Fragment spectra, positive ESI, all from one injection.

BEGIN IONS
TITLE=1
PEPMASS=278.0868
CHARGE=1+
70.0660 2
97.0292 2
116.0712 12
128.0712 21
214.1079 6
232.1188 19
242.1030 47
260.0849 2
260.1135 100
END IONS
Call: Ion formula probably C10H16NO8+. Some main peaks are unassigned, so the spectrum may be mixed. Retention time: 1.8 min.

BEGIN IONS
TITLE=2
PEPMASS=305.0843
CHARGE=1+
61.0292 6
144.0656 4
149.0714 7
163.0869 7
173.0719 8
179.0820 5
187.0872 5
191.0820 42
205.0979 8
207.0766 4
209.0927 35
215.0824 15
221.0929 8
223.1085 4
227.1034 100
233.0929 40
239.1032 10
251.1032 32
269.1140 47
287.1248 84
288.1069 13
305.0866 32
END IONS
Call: Probably not a sample metabolite as such: calcium adduct ion, CaC10H21N2O4S+. Retention time: 1.8 min.

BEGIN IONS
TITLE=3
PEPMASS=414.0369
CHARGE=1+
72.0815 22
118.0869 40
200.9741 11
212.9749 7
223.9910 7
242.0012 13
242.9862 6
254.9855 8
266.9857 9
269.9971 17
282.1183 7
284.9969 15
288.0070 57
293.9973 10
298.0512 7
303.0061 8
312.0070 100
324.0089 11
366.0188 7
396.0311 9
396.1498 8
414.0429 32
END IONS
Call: Neutral losses: C5H7NO3 to 284.9969. Small ions: 118.0869 C5H12NO2+, 72.0815 C4H10N+. Candidate ion formulas, none certain: C20H13ClNO7+, score 0.17; C19H13NO8P+, score 0.12. Retention time: 1.8 min.

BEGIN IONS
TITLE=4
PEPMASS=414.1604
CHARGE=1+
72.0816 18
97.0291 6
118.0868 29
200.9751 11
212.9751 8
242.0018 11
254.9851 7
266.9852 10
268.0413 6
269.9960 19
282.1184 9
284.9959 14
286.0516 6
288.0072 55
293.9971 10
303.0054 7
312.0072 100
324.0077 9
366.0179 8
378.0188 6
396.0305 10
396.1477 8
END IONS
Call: Small ions: 118.0868 C5H12NO2+, 97.0291 C5H5O2+, 72.0816 C4H10N+. Retention time: 1.8 min.

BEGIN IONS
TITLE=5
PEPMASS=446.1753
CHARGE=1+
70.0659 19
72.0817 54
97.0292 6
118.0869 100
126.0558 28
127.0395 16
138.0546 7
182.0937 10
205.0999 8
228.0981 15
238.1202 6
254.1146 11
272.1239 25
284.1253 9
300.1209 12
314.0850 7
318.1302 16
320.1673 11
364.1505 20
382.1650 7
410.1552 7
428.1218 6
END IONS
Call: Small ions: 127.0395 C6H7O3+, 126.0558 C6H8NO2+, 118.0869 C5H12NO2+, 97.0292 C5H5O2+, 72.0817 C4H10N+, 70.0659 C4H8N+. Commonly read as 70.0659 (proline immonium), though other structures fit. Retention time: 1.8 min.

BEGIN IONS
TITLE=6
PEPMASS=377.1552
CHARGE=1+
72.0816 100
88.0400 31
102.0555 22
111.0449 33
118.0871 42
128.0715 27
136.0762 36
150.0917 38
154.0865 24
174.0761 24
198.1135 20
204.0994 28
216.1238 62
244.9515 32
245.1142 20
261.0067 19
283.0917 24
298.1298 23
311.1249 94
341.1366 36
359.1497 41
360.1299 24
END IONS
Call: Neutral losses: NH3 to 360.1299, 2 H2O to 341.1366, C5H8O4 to 245.1142, C8H13NO5 to 174.0761. Candidate ion formulas, none certain: C15H25N2O9+, score 0.89. Top candidate: [M+H]+ of C15H24N2O9. If C15H25N2O9+: fragments: 360.1299 C15H22NO9+, 341.1366 C15H21N2O7+, 311.1249 C14H19N2O6+, 298.1298 C14H20NO6+, 245.1142 C10H17N2O5+, 216.1238 C10H18NO4+, 198.1135 C10H16NO3+, 174.0761 C7H12NO4+, 154.0865 C8H12NO2+, 150.0917 C9H12NO+, 136.0762 C8H10NO+, 128.0715 C6H10NO2+, 118.0871 C5H12NO2+, 111.0449 C6H7O2+, 102.0555 C4H8NO2+, 88.0400 C3H6NO2+, 72.0816 C4H10N+. Retention time: 1.9 min.

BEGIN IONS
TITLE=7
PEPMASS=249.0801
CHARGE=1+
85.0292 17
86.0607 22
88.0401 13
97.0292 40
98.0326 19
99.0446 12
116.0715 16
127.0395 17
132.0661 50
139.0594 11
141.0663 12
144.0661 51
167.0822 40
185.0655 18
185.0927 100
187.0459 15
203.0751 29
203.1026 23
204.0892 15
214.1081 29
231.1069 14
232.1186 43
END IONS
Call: Neutral losses: CH2O2 to 203.0751, CH2O2 + H2O to 185.0655. Small ions: 127.0395 C6H7O3+, 99.0446 C5H7O2+, 97.0292 C5H5O2+, 85.0292 C4H5O2+. Retention time: 1.9 min.

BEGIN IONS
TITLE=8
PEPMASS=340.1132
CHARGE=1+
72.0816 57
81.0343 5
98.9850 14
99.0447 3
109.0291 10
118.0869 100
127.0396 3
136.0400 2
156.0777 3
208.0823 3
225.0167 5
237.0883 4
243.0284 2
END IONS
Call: Small ions: 118.0869 C5H12NO2+, 109.0291 C6H5O2+, 72.0816 C4H10N+. Candidate ion formulas, none certain: C10H24NNaO8P+, score 0.33. Retention time: 1.9 min.

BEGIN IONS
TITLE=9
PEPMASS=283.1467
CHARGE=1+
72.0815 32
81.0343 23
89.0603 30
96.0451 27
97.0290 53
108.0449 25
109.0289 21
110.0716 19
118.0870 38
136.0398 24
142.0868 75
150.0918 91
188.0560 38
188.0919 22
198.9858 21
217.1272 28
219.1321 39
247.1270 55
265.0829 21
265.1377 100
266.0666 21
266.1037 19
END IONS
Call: Neutral losses: H2O to 265.1377, 2 H2O to 247.1270. Candidate ion formulas, none certain: C14H23N2O2S+, score 0.65. Top candidate: [M+H]+ of C14H22N2O2S. If C14H23N2O2S+: fragment formulas: 265.1377 C14H21N2OS+, 247.1270 C14H19N2S+, 217.1272 C11H21O2S+, 150.0918 C9H12NO+, 142.0868 C7H12NO2+, 136.0398 C7H6NO2+, 118.0870 C5H12NO2+, 109.0289 C6H5O2+, 108.0449 C6H6NO+, 97.0290 C5H5O2+, 96.0451 C5H6NO+, 81.0343 C5H5O+, 72.0815 C4H10N+. Retention time: 1.9 min.

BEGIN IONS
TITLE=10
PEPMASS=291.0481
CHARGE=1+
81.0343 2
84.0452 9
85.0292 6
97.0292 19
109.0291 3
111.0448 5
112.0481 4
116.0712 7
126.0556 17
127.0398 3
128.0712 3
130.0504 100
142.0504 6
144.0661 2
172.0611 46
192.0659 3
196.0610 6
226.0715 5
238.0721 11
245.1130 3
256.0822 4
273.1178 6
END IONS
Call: Ion formula probably C12H12NaO7+. Another ion of the same compound would help confirm this. Some main peaks are unassigned, so the spectrum may be mixed. Retention time: 1.9 min.

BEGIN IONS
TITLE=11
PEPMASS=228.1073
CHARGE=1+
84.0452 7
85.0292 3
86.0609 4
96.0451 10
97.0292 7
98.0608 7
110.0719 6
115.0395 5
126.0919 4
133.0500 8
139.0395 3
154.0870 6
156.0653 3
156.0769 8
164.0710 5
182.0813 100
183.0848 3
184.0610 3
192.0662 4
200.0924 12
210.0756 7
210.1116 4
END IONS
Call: Small ions: 154.0870 C8H12NO2+, 98.0608 C5H8NO+, 97.0292 C5H5O2+, 96.0451 C5H6NO+, 84.0452 C4H6NO+. Retention time: 1.9 min.

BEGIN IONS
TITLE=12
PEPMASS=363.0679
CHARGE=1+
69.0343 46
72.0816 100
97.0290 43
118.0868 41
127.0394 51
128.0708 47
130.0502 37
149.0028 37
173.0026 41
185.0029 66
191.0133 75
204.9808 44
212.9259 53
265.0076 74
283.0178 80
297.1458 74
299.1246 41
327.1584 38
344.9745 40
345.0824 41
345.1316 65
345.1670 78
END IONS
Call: Small ions: 130.0502 C5H8NO3+, 128.0708 C6H10NO2+, 127.0394 C6H7O3+, 118.0868 C5H12NO2+, 97.0290 C5H5O2+, 72.0816 C4H10N+, 69.0343 C4H5O+. Retention time: 1.9 min.

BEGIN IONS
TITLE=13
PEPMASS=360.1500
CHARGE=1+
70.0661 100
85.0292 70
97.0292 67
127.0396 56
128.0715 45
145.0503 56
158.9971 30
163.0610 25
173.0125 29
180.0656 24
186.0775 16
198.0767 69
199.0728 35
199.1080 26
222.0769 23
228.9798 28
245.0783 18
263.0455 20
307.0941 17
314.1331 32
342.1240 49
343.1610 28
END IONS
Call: Ion formula probably C12H26NO11+. Another ion of the same compound would help confirm this. Retention time: 1.9 min.
Peak formulas, by exact mass: 198.0767: C9H12NO4+; 186.0775: C8H12NO4+; 180.0656: C9H10NO3+; 163.0610: C6H11O5+; 145.0503: C6H9O4+; 128.0715: C6H10NO2+; 127.0396: C6H7O3+; 97.0292: C5H5O2+; 85.0292: C4H5O2+; 70.0661: C4H8N+

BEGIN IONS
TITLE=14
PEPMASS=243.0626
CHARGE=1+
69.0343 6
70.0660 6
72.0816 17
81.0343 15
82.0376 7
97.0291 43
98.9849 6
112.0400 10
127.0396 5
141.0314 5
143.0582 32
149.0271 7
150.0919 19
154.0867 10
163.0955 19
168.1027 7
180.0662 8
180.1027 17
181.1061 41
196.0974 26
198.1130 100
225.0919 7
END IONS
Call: Small ions: 127.0396 C6H7O3+, 112.0400 C5H6NO2+, 97.0291 C5H5O2+, 81.0343 C5H5O+, 70.0660 C4H8N+, 69.0343 C4H5O+. Retention time: 1.9 min.

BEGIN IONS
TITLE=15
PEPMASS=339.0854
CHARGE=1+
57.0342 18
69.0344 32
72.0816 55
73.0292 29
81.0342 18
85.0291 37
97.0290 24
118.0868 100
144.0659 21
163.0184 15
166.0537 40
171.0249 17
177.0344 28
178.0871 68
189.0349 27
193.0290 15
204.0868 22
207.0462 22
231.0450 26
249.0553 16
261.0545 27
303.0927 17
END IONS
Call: Neutral losses: C6H10O4 to 193.0290, C6H10O5 to 177.0344. Small ions: 144.0659 C6H10NO3+, 118.0868 C5H12NO2+, 97.0290 C5H5O2+, 85.0291 C4H5O2+, 81.0342 C5H5O+, 73.0292 C3H5O2+, 72.0816 C4H10N+, 57.0342 C3H5O+. Candidate ion formulas, none certain: C14H16ClN4O4+, score 0.09. Retention time: 1.9 min.

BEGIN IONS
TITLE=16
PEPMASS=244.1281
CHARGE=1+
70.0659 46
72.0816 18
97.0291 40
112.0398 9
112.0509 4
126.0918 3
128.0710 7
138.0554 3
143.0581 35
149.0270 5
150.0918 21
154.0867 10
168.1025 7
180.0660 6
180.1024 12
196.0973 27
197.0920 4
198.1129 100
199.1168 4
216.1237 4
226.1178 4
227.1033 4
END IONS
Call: Small ions: 154.0867 C8H12NO2+, 128.0710 C6H10NO2+, 112.0398 C5H6NO2+, 97.0291 C5H5O2+, 72.0816 C4H10N+, 70.0659 C4H8N+. Commonly read as 70.0659 (proline immonium), though other structures fit. Retention time: 1.9 min.

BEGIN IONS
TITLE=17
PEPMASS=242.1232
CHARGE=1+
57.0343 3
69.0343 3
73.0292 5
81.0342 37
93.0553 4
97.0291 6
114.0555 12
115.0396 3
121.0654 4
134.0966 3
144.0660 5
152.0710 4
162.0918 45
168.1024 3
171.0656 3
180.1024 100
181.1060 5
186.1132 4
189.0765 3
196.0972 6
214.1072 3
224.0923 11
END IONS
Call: Small ions: 114.0555 C5H8NO2+, 97.0291 C5H5O2+, 81.0342 C5H5O+. Retention time: 1.9 min.

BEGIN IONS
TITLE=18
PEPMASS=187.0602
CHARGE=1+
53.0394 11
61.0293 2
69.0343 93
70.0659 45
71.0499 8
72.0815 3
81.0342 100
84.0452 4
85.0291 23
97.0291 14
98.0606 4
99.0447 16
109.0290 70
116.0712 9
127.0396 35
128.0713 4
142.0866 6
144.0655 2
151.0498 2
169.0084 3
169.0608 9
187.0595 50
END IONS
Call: Neutral losses: C2H4O2 to 127.0396. Small ions: 127.0396 C6H7O3+, 109.0290 C6H5O2+, 99.0447 C5H7O2+, 97.0291 C5H5O2+, 85.0291 C4H5O2+, 81.0342 C5H5O+, 71.0499 C4H7O+, 69.0343 C4H5O+. Retention time: 2.0 min.

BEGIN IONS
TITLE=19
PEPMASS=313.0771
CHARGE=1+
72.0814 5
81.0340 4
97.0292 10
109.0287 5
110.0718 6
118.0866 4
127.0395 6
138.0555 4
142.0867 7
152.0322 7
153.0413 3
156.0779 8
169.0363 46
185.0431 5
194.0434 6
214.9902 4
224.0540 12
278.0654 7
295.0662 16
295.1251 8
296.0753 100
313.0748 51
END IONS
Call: Small ions: 156.0779 C6H10N3O2+, 110.0718 C5H8N3+, 97.0292 C5H5O2+. Retention time: 2.0 min.

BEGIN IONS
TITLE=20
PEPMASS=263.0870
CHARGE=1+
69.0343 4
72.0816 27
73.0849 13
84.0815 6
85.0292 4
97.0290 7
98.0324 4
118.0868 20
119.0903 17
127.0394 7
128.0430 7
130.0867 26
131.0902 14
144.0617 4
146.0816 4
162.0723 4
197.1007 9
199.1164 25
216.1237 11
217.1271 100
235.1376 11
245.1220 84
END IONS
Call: Small ions: 130.0867 C6H12NO2+, 127.0394 C6H7O3+, 118.0868 C5H12NO2+, 97.0290 C5H5O2+, 84.0815 C5H10N+, 72.0816 C4H10N+. Retention time: 2.0 min.

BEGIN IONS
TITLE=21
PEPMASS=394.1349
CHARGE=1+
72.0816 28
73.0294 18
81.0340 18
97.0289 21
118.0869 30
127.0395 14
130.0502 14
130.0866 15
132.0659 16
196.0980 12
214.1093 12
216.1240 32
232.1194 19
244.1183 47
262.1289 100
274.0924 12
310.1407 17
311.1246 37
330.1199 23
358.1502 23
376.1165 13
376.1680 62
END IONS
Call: Neutral losses: CH2O2 + H2O to 330.1199. Small ions: 132.0659 C5H10NO3+, 130.0866 C6H12NO2+, 130.0502 C5H8NO3+, 127.0395 C6H7O3+, 118.0869 C5H12NO2+, 97.0289 C5H5O2+, 81.0340 C5H5O+, 72.0816 C4H10N+. Retention time: 2.0 min.

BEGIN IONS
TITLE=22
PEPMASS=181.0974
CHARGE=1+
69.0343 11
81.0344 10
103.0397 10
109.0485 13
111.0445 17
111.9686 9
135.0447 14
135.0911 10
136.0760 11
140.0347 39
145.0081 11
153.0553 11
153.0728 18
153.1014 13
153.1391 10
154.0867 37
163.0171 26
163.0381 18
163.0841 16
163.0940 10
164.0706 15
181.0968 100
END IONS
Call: Ion formula probably C9H13N2O2+. Another ion of the same compound would help confirm this. Retention time: 2.0 min.

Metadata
Source given for the study: cereal vinegar sediment (food)
MS platform: Q Exactive HF-X
Study design: Untargeted LC-MS/MS profiling of the metabolite composition of cereal vinegar sediment, a precipitate from traditional grain vinegar. Runs are replicate extracts of the same sediment in positive mode; the hepatoprotective mouse study is not part of these runs.
Extract: 80% methanol
Method: positive mode, HSS T3, Q Exactive HF-X
Material: cereal vinegar sediment
Project: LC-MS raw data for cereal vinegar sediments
